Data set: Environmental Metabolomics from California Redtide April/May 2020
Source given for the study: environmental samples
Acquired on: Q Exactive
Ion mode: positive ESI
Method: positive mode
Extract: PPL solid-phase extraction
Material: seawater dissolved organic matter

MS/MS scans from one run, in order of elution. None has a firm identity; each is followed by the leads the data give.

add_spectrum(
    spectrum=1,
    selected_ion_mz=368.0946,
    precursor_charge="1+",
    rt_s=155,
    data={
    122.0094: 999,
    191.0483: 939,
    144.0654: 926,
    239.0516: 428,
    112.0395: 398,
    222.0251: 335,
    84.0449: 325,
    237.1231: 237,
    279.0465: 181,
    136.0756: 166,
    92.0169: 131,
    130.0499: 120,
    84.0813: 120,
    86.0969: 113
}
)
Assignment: C12H22N3O6S2+; most likely C12H21N3O6S2 as [M+H]+. No structure assigned.
Peak formulas, by exact mass: 84.0449 C4H6NO+; 84.0813 C5H10N+; 86.0969 C5H12N+; 92.0169 C2H6NOS+; 112.0395 C5H6NO2+; 130.0499 C5H8NO3+; 136.0756 C8H10NO+; 144.0654 C6H10NO3+; 191.0483 C6H11N2O3S+; 222.0251 C7H12NO3S2+; 239.0516 C7H15N2O3S2+; 279.0465 C9H15N2O4S2+ (C3H7NO2 lost)

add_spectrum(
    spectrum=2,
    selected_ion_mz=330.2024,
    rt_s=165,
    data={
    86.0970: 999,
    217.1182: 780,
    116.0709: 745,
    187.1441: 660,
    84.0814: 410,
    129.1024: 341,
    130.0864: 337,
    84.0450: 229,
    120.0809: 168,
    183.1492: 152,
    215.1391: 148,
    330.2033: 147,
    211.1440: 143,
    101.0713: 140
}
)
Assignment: Tentatively Ile-Thr-Pro, CCC(C)C(N)C(=O)NC(C(=O)N1CCCC1C(=O)O)C(C)O or a related isomer (C15H27N3O5, [M+H]+). Likely class: Carboxylic acids and derivatives.
Peak formulas, by exact mass: 84.0450 C4H6NO+; 84.0814 C5H10N+; 86.0970 C5H12N+; 101.0713 C4H9N2O+; 116.0709 C5H10NO2+; 120.0809 C8H10N+; 129.1024 C6H13N2O+; 130.0864 C6H12NO2+; 183.1492 C10H19N2O+; 187.1441 C9H19N2O2+; 211.1440 C11H19N2O2+; 215.1391 C10H19N2O3+; 217.1182 C9H17N2O4+; 330.2033 C15H28N3O5+ precursor
Chance of each structure for C15H27N3O5 [M+H]+: 0.24 Ile-Thr-Pro, CCC(C)C(N)C(=O)NC(C(=O)N1CCCC1C(=O)O)C(C)O; 0.13 Leu-Thr-Pro, CC(C)CC(N)C(=O)NC(C(=O)N1CCCC1C(=O)O)C(C)O; 0.63 none of these

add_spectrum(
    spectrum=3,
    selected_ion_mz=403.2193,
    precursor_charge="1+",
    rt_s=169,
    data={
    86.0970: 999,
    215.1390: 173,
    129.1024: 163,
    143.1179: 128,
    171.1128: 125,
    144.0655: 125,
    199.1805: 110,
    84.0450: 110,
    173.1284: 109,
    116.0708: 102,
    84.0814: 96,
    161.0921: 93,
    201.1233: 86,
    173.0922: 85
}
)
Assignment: C17H31N4O7+; most likely C17H30N4O7 as [M+H]+. No structure assigned.
Peak formulas, by exact mass: 84.0450 C4H6NO+; 84.0814 C5H10N+; 86.0970 C5H12N+; 116.0708 C5H10NO2+; 129.1024 C6H13N2O+; 143.1179 C7H15N2O+; 144.0655 C6H10NO3+; 161.0921 C6H13N2O3+; 171.1128 C8H15N2O2+; 173.0922 C7H13N2O3+; 173.1284 C8H17N2O2+; 199.1805 C11H23N2O+; 201.1233 C9H17N2O3+; 215.1390 C10H19N2O3+

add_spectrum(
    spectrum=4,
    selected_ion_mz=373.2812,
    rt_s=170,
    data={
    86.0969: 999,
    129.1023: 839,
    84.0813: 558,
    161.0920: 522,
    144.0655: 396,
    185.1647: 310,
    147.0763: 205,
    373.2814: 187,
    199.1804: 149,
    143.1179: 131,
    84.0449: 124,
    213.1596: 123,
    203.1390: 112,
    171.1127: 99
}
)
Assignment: Tentatively Leu-Lys-Leu, CC(C)CC(N)C(=O)NC(CCCCN)C(=O)NC(CC(C)C)C(=O)O or a related isomer (C18H36N4O4, [M+H]+).
Peak formulas, by exact mass: 84.0449 C4H6NO+; 84.0813 C5H10N+; 86.0969 C5H12N+; 129.1023 C6H13N2O+; 143.1179 C7H15N2O+; 144.0655 C6H10NO3+; 147.0763 C5H11N2O3+; 161.0920 C6H13N2O3+; 171.1127 C8H15N2O2+; 185.1647 C10H21N2O+; 199.1804 C11H23N2O+; 203.1390 C9H19N2O3+; 213.1596 C11H21N2O2+; 373.2814 C18H37N4O4+ precursor

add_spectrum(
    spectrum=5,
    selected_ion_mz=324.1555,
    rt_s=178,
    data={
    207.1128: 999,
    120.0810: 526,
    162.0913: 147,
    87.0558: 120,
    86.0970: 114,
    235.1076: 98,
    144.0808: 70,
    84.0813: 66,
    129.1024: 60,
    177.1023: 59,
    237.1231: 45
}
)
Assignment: Tentatively Ser-Phe-Ala, CC(NC(=O)C(Cc1ccccc1)NC(=O)C(N)CO)C(=O)O or a related isomer (C15H21N3O5, [M+H]+). Likely class: Polypeptides.
Peak formulas, by exact mass: 84.0813 C5H10N+; 86.0970 C5H12N+; 87.0558 C3H7N2O+; 120.0810 C8H10N+; 129.1024 C6H13N2O+; 144.0808 C10H10N+; 162.0913 C10H12NO+; 177.1023 C10H13N2O+; 207.1128 C11H15N2O2+; 235.1076 C12H15N2O3+ (C3H7NO2 lost); 237.1231 C12H17N2O3+ (C3H5NO2 lost)
Chance of each structure for C15H21N3O5 [M+H]+: 0.38 Ser-Phe-Ala, CC(NC(=O)C(Cc1ccccc1)NC(=O)C(N)CO)C(=O)O; 0.62 none of these

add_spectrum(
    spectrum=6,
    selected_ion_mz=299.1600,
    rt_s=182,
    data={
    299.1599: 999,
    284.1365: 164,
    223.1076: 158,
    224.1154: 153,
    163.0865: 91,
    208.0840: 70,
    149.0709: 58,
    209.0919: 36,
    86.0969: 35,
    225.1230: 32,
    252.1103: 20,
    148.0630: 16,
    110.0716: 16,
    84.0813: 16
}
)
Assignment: Tentative composition C14H23N2O5+. This ion alone may not settle the call.
Peak formulas, by exact mass: 84.0813 C5H10N+; 86.0969 C5H12N+; 149.0709 C8H9N2O+; 163.0865 C9H11N2O+; 208.0840 C10H12N2O3+•; 209.0919 C10H13N2O3+ (C4H10O2 lost); 223.1076 C11H15N2O3+ (C3H8O2 lost); 224.1154 C11H16N2O3+•; 225.1230 C11H17N2O3+ (C3H6O2 lost); 252.1103 C12H16N2O4+•; 284.1365 C13H20N2O5+•; 299.1599 C14H23N2O5+ precursor

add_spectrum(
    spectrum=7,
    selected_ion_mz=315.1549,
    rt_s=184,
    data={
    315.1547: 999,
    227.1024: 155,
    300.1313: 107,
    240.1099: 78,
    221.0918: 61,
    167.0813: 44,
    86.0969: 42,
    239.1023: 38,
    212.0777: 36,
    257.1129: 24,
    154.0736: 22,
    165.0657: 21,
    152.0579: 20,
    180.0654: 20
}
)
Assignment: Tentative composition C14H23N2O6+.
Peak formulas, by exact mass: 86.0969 C5H12N+; 152.0579 C7H8N2O2+•; 154.0736 C7H10N2O2+•; 165.0657 C8H9N2O2+; 167.0813 C8H11N2O2+; 180.0654 C9H10NO3+; 221.0918 C11H13N2O3+ (C3H10O3 lost); 227.1024 C10H15N2O4+ (C4H8O2 lost); 239.1023 C11H15N2O4+ (C3H8O2 lost); 240.1099 C11H16N2O4+•; 257.1129 C11H17N2O5+ (C3H6O lost); 300.1313 C13H20N2O6+•; 315.1547 C14H23N2O6+ precursor

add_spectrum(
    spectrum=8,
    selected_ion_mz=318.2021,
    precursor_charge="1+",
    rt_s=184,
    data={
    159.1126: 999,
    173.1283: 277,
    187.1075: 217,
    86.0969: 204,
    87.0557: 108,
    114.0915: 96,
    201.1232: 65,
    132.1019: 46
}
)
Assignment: C14H28N3O5+; most likely C14H27N3O5 as [M+H]+. No structure assigned. Likely class: Carboxylic acids and derivatives.
Peak formulas, by exact mass: 86.0969 C5H12N+; 87.0557 C3H7N2O+; 114.0915 C6H12NO+; 132.1019 C6H14NO2+; 159.1126 C7H15N2O2+; 173.1283 C8H17N2O2+; 187.1075 C8H15N2O3+; 201.1232 C9H17N2O3+
Chance of each structure for C14H27N3O5 [M+H]+: 0.25 Ser-Val-Leu, CC(C)CC(NC(=O)C(NC(=O)C(N)CO)C(C)C)C(=O)O; 0.12 Ser-Val-Ile, CCC(C)C(NC(=O)C(NC(=O)C(N)CO)C(C)C)C(=O)O; 0.63 none of these

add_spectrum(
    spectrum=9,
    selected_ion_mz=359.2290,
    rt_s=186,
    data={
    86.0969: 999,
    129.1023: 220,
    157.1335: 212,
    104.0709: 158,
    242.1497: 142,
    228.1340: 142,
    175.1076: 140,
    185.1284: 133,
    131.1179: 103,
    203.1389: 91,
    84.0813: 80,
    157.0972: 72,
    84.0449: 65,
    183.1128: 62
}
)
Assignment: C16H31N4O5+; most likely C16H30N4O5 as [M+H]+. No structure assigned.
Peak formulas, by exact mass: 84.0449 C4H6NO+; 84.0813 C5H10N+; 86.0969 C5H12N+; 104.0709 C4H10NO2+; 129.1023 C6H13N2O+; 131.1179 C6H15N2O+; 157.0972 C7H13N2O2+; 157.1335 C8H17N2O+; 175.1076 C7H15N2O3+; 183.1128 C9H15N2O2+; 185.1284 C9H17N2O2+; 203.1389 C9H19N2O3+; 228.1340 C10H18N3O3+; 242.1497 C11H20N3O3+

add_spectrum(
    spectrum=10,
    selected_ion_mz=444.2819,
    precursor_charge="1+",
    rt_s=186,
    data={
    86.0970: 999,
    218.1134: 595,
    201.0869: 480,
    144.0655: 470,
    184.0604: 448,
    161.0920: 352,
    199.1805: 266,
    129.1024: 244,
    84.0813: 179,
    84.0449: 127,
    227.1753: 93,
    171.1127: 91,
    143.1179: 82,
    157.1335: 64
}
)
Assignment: Tentative composition C20H38N5O6+.
Peak formulas, by exact mass: 84.0449 C4H6NO+; 84.0813 C5H10N+; 86.0970 C5H12N+; 129.1024 C6H13N2O+; 143.1179 C7H15N2O+; 144.0655 C6H10NO3+; 157.1335 C8H17N2O+; 161.0920 C6H13N2O3+; 171.1127 C8H15N2O2+; 184.0604 C8H10NO4+; 199.1805 C11H23N2O+; 201.0869 C8H13N2O4+; 218.1134 C8H16N3O4+; 227.1753 C12H23N2O2+

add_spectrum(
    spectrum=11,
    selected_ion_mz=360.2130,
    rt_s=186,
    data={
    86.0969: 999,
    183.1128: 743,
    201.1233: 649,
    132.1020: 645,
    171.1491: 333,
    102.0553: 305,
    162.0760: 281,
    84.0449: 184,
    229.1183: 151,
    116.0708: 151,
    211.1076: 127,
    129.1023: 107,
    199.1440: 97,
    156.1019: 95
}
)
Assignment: Tentatively Glu-Leu-Val, CC(C)CC(NC(=O)C(N)CCC(=O)O)C(=O)NC(C(=O)O)C(C)C or a related isomer (C16H29N3O6, [M+H]+).
Peak formulas, by exact mass: 84.0449 C4H6NO+; 86.0969 C5H12N+; 102.0553 C4H8NO2+; 116.0708 C5H10NO2+; 129.1023 C6H13N2O+; 132.1020 C6H14NO2+; 156.1019 C8H14NO2+; 162.0760 C6H12NO4+; 171.1491 C9H19N2O+; 183.1128 C9H15N2O2+; 199.1440 C10H19N2O2+; 201.1233 C9H17N2O3+; 211.1076 C10H15N2O3+; 229.1183 C10H17N2O4+

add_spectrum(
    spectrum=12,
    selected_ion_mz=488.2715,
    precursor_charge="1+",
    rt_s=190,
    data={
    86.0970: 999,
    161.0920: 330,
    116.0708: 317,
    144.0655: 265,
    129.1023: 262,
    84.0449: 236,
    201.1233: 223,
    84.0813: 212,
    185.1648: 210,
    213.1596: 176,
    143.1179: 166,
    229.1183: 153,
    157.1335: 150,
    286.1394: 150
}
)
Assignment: Tentative composition C21H38N5O8+. A better scan would help confirm this.
Peak formulas, by exact mass: 84.0449 C4H6NO+; 84.0813 C5H10N+; 86.0970 C5H12N+; 116.0708 C5H10NO2+; 129.1023 C6H13N2O+; 143.1179 C7H15N2O+; 144.0655 C6H10NO3+; 157.1335 C8H17N2O+; 161.0920 C6H13N2O3+; 185.1648 C10H21N2O+; 201.1233 C9H17N2O3+; 213.1596 C11H21N2O2+; 229.1183 C10H17N2O4+; 286.1394 C12H20N3O5+

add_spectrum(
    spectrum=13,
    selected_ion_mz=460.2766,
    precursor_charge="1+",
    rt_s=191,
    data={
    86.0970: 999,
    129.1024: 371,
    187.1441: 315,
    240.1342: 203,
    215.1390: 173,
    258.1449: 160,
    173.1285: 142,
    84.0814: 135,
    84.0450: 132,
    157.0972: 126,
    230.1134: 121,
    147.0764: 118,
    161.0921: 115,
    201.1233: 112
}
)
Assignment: C20H38N5O7+; most likely C20H37N5O7 as [M+H]+. No structure assigned.
Peak formulas, by exact mass: 84.0450 C4H6NO+; 84.0814 C5H10N+; 86.0970 C5H12N+; 129.1024 C6H13N2O+; 147.0764 C5H11N2O3+; 157.0972 C7H13N2O2+; 161.0921 C6H13N2O3+; 173.1285 C8H17N2O2+; 187.1441 C9H19N2O2+; 201.1233 C9H17N2O3+; 215.1390 C10H19N2O3+; 230.1134 C9H16N3O4+; 240.1342 C11H18N3O3+; 258.1449 C11H20N3O4+

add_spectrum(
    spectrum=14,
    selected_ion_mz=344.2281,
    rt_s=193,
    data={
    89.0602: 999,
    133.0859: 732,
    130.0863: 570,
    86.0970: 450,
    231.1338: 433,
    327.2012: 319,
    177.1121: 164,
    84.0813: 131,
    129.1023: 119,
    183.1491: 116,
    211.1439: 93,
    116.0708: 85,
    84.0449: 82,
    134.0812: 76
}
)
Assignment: Tentative composition C14H34NO8+.
Peak formulas, by exact mass: 89.0602 C4H9O2+; 133.0859 C6H13O3+; 177.1121 C8H17O4+; 327.2012 C14H31O8+ (NH3 lost)

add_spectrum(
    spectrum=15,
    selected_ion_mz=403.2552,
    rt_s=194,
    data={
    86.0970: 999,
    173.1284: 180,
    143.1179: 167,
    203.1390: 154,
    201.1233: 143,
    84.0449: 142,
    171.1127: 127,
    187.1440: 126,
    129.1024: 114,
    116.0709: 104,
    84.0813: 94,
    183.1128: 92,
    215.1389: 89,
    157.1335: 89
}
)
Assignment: Tentative composition C18H35N4O6+.
Peak formulas, by exact mass: 84.0449 C4H6NO+; 84.0813 C5H10N+; 86.0970 C5H12N+; 116.0709 C5H10NO2+; 129.1024 C6H13N2O+; 143.1179 C7H15N2O+; 157.1335 C8H17N2O+; 171.1127 C8H15N2O2+; 173.1284 C8H17N2O2+; 183.1128 C9H15N2O2+; 187.1440 C9H19N2O2+; 201.1233 C9H17N2O3+; 203.1390 C9H19N2O3+; 215.1389 C10H19N2O3+

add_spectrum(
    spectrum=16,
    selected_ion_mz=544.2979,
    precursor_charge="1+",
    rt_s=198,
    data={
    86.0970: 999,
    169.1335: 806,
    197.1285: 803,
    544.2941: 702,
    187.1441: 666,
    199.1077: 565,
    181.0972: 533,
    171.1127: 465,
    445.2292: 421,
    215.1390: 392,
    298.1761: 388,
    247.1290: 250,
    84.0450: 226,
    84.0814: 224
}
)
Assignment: Small ions: 171.1127 C8H15N2O2+, 169.1335 C9H17N2O+, 86.0970 C5H12N+, 84.0814 C5H10N+, 84.0450 C4H6NO+. Often a marker: 86.0970 (leucine or isoleucine immonium), 84.0814 (lysine or pipecolate immonium), 84.0450 (glutamate or glutamine fragment); isomers are possible. Candidate ion formulas, none certain: C24H42N5O9+ 0.19. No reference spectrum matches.

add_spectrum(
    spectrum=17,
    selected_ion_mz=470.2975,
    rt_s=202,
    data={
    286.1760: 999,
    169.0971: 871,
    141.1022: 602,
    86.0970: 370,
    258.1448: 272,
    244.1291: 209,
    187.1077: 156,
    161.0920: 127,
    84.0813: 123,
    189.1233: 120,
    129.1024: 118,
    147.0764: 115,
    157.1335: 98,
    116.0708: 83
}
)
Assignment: C22H40N5O6+; most likely C22H39N5O6 as [M+H]+. No structure assigned.
Peak formulas, by exact mass: 84.0813 C5H10N+; 86.0970 C5H12N+; 116.0708 C5H10NO2+; 129.1024 C6H13N2O+; 141.1022 C7H13N2O+; 147.0764 C5H11N2O3+; 157.1335 C8H17N2O+; 161.0920 C6H13N2O3+; 169.0971 C8H13N2O2+; 187.1077 C8H15N2O3+; 189.1233 C8H17N2O3+; 244.1291 C10H18N3O4+; 258.1448 C11H20N3O4+; 286.1760 C13H24N3O4+

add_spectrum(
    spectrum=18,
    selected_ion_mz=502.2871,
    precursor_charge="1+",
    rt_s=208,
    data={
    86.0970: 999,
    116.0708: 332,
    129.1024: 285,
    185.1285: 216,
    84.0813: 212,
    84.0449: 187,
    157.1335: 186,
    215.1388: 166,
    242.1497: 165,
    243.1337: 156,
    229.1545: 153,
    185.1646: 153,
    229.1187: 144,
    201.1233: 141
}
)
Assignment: C22H40N5O8+; most likely C22H39N5O8 as [M+H]+. No structure assigned. A better scan would help confirm this.
Peak formulas, by exact mass: 84.0449 C4H6NO+; 84.0813 C5H10N+; 86.0970 C5H12N+; 116.0708 C5H10NO2+; 129.1024 C6H13N2O+; 157.1335 C8H17N2O+; 185.1285 C9H17N2O2+; 185.1646 C10H21N2O+; 201.1233 C9H17N2O3+; 215.1388 C10H19N2O3+; 229.1187 C10H17N2O4+; 229.1545 C11H21N2O3+; 242.1497 C11H20N3O3+; 243.1337 C11H19N2O4+

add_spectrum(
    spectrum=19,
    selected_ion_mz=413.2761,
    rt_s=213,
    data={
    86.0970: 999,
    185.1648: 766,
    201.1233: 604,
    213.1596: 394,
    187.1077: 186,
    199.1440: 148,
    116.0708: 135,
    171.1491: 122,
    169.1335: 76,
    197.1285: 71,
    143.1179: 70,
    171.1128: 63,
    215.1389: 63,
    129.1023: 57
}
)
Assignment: C20H37N4O5+; most likely C20H36N4O5 as [M+H]+. No structure assigned.
Peak formulas, by exact mass: 86.0970 C5H12N+; 116.0708 C5H10NO2+; 129.1023 C6H13N2O+; 143.1179 C7H15N2O+; 169.1335 C9H17N2O+; 171.1128 C8H15N2O2+; 171.1491 C9H19N2O+; 185.1648 C10H21N2O+; 187.1077 C8H15N2O3+; 197.1285 C10H17N2O2+; 199.1440 C10H19N2O2+; 201.1233 C9H17N2O3+; 213.1596 C11H21N2O2+; 215.1389 C10H19N2O3+

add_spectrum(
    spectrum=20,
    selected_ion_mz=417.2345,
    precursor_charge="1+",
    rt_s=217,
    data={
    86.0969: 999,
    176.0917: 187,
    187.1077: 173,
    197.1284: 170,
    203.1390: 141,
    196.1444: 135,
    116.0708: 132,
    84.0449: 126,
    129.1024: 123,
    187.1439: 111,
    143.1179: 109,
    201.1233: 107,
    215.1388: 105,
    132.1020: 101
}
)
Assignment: C18H33N4O7+; most likely C18H32N4O7 as [M+H]+. No structure assigned.
Peak formulas, by exact mass: 84.0449 C4H6NO+; 86.0969 C5H12N+; 116.0708 C5H10NO2+; 129.1024 C6H13N2O+; 132.1020 C6H14NO2+; 143.1179 C7H15N2O+; 176.0917 C7H14NO4+; 187.1077 C8H15N2O3+; 187.1439 C9H19N2O2+; 196.1444 C10H18N3O+; 197.1284 C10H17N2O2+; 201.1233 C9H17N2O3+; 203.1390 C9H19N2O3+; 215.1388 C10H19N2O3+

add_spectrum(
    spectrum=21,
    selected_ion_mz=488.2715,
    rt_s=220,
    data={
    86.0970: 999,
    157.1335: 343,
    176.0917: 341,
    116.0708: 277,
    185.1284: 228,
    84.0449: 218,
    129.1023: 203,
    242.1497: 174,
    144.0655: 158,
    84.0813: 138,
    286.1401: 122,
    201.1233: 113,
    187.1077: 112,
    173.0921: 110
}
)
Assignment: C21H38N5O8+; most likely C21H37N5O8 as [M+H]+. No structure assigned. A better scan would help confirm this.
Peak formulas, by exact mass: 84.0449 C4H6NO+; 84.0813 C5H10N+; 86.0970 C5H12N+; 116.0708 C5H10NO2+; 129.1023 C6H13N2O+; 144.0655 C6H10NO3+; 157.1335 C8H17N2O+; 173.0921 C7H13N2O3+; 176.0917 C7H14NO4+; 185.1284 C9H17N2O2+; 187.1077 C8H15N2O3+; 201.1233 C9H17N2O3+; 242.1497 C11H20N3O3+; 286.1401 C12H20N3O5+

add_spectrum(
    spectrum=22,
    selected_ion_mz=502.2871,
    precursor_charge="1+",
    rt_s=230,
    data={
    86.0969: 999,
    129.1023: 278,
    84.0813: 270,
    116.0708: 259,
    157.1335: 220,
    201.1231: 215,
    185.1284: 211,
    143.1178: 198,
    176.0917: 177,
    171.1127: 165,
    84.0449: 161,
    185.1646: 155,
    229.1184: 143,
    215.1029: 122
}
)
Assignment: Tentative composition C22H40N5O8+.
Peak formulas, by exact mass: 84.0449 C4H6NO+; 84.0813 C5H10N+; 86.0969 C5H12N+; 116.0708 C5H10NO2+; 129.1023 C6H13N2O+; 143.1178 C7H15N2O+; 157.1335 C8H17N2O+; 171.1127 C8H15N2O2+; 176.0917 C7H14NO4+; 185.1284 C9H17N2O2+; 185.1646 C10H21N2O+; 201.1231 C9H17N2O3+; 215.1029 C9H15N2O4+; 229.1184 C10H17N2O4+

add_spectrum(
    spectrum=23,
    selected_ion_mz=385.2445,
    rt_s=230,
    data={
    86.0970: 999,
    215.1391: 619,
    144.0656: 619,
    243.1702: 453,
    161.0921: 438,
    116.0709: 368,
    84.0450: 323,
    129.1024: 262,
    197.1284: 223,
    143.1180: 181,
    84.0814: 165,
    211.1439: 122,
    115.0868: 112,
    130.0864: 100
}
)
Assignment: Tentative composition C18H33N4O5+.
Peak formulas, by exact mass: 84.0450 C4H6NO+; 84.0814 C5H10N+; 86.0970 C5H12N+; 115.0868 C5H11N2O+; 116.0709 C5H10NO2+; 129.1024 C6H13N2O+; 130.0864 C6H12NO2+; 143.1180 C7H15N2O+; 144.0656 C6H10NO3+; 161.0921 C6H13N2O3+; 197.1284 C10H17N2O2+; 211.1439 C11H19N2O2+; 215.1391 C10H19N2O3+; 243.1702 C12H23N2O3+

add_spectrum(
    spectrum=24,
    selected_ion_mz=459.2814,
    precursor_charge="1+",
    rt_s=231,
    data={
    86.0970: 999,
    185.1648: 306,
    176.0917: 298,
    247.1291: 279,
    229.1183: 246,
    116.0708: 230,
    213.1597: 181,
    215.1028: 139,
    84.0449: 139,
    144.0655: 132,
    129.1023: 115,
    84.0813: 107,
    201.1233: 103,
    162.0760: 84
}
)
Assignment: Tentative composition C21H39N4O7+.
Peak formulas, by exact mass: 84.0449 C4H6NO+; 84.0813 C5H10N+; 86.0970 C5H12N+; 116.0708 C5H10NO2+; 129.1023 C6H13N2O+; 144.0655 C6H10NO3+; 162.0760 C6H12NO4+; 176.0917 C7H14NO4+; 185.1648 C10H21N2O+; 201.1233 C9H17N2O3+; 213.1597 C11H21N2O2+; 215.1028 C9H15N2O4+; 229.1183 C10H17N2O4+; 247.1291 C10H19N2O5+

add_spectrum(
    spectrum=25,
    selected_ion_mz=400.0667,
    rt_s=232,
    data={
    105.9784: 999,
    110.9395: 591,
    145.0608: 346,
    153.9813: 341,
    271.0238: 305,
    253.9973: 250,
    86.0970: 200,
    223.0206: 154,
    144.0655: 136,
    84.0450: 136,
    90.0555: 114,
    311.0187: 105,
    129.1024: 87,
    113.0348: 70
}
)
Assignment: C12H22N3O6S3+; most likely C12H21N3O6S3 as [M+H]+. No structure assigned.
Peak formulas, by exact mass: 84.0450 C4H6NO+; 86.0970 C5H12N+; 90.0555 C3H8NO2+; 105.9784 C2H4NS2+; 113.0348 C4H5N2O2+; 129.1024 C6H13N2O+; 144.0655 C6H10NO3+; 145.0608 C5H9N2O3+; 153.9813 C2H4NO5S+; 223.0206 C6H11N2O3S2+; 253.9973 C7H12NO3S3+; 271.0238 C7H15N2O3S3+; 311.0187 C9H15N2O4S3+ (C3H7NO2 lost)

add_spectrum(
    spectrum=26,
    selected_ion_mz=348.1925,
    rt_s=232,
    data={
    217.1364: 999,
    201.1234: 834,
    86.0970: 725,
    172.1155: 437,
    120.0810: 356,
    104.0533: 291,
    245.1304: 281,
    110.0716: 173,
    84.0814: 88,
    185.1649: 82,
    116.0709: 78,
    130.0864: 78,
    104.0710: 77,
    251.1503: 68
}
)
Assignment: Small ions: 130.0864 C6H12NO2+, 120.0810 C8H10N+, 116.0709 C5H10NO2+, 110.0716 C5H8N3+, 104.0710 C4H10NO2+, 86.0970 C5H12N+, 84.0814 C5H10N+. Often a marker: 120.0810 (phenylalanine immonium), 110.0716 (histidine immonium), 86.0970 (leucine or isoleucine immonium); isomers are possible. Formula: undetermined. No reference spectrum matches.

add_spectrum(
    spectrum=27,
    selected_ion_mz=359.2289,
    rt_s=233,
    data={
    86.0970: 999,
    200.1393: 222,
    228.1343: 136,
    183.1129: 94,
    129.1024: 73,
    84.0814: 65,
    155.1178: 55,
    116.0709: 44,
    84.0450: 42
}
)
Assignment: Tentatively Leu-Asn-Ile, CCC(C)C(NC(=O)C(CC(N)=O)NC(=O)C(N)CC(C)C)C(=O)O or a related isomer (C16H30N4O5, [M+H]+).
Peak formulas, by exact mass: 84.0450 C4H6NO+; 84.0814 C5H10N+; 86.0970 C5H12N+; 116.0709 C5H10NO2+; 129.1024 C6H13N2O+; 155.1178 C8H15N2O+; 183.1129 C9H15N2O2+; 200.1393 C9H18N3O2+; 228.1343 C10H18N3O3+
Chance of each structure for C16H30N4O5 [M+H]+: 0.17 Leu-Asn-Ile, CCC(C)C(NC(=O)C(CC(N)=O)NC(=O)C(N)CC(C)C)C(=O)O; 0.12 Ile-Asn-Ile, CCC(C)C(N)C(=O)NC(CC(N)=O)C(=O)NC(C(=O)O)C(C)CC; 0.07 Ile-Asn-Leu, CCC(C)C(N)C(=O)NC(CC(N)=O)C(=O)NC(CC(C)C)C(=O)O; 0.06 Leu-Asn-Leu, CC(C)CC(N)C(=O)NC(CC(N)=O)C(=O)NC(CC(C)C)C(=O)O; 0.58 none of these

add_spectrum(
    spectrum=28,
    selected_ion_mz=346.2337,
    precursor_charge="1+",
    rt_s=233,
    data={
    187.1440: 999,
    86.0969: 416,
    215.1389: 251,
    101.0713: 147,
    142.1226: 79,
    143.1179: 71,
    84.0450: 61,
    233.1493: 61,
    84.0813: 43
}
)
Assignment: Tentatively Thr-Ile-Leu, CCC(C)C(NC(=O)C(N)C(C)O)C(=O)NC(CC(C)C)C(=O)O or a related isomer (C16H31N3O5, [M+H]+). Likely class: Polypeptides.
Peak formulas, by exact mass: 84.0450 C4H6NO+; 84.0813 C5H10N+; 86.0969 C5H12N+; 101.0713 C4H9N2O+; 142.1226 C8H16NO+; 143.1179 C7H15N2O+; 187.1440 C9H19N2O2+; 215.1389 C10H19N2O3+; 233.1493 C10H21N2O4+
Chance of each structure for C16H31N3O5 [M+H]+: 0.09 Thr-Ile-Leu, CCC(C)C(NC(=O)C(N)C(C)O)C(=O)NC(CC(C)C)C(=O)O; 0.05 Thr-Ile-Ile, CCC(C)C(NC(=O)C(NC(=O)C(N)C(C)O)C(C)CC)C(=O)O; 0.05 Thr-Leu-Leu, CC(C)CC(NC(=O)C(CC(C)C)NC(=O)C(N)C(C)O)C(=O)O; 0.04 Thr-Leu-Ile, CCC(C)C(NC(=O)C(CC(C)C)NC(=O)C(N)C(C)O)C(=O)O; 0.77 none of these

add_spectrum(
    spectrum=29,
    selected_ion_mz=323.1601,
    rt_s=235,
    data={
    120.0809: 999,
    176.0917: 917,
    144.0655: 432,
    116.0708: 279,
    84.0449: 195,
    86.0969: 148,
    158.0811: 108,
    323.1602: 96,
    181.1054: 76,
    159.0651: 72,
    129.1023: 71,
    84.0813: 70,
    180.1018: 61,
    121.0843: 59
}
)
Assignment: [M+H]+ of C16H22N2O5; probably COC(=O)CCC(NC(=O)C(N)Cc1ccccc1)C(=O)OC or a near isomer. Likely class: Carboxylic acids and derivatives.
Peak formulas, by exact mass: 84.0449 C4H6NO+; 84.0813 C5H10N+; 86.0969 C5H12N+; 116.0708 C5H10NO2+; 120.0809 C8H10N+; 129.1023 C6H13N2O+; 144.0655 C6H10NO3+; 158.0811 C7H12NO3+; 159.0651 C7H11O4+; 176.0917 C7H14NO4+; 180.1018 C10H14NO2+; 323.1602 C16H23N2O5+ precursor
Chance of each structure for C16H22N2O5 [M+H]+: 0.72 COC(=O)CCC(NC(=O)C(N)Cc1ccccc1)C(=O)OC; 0.28 none of these
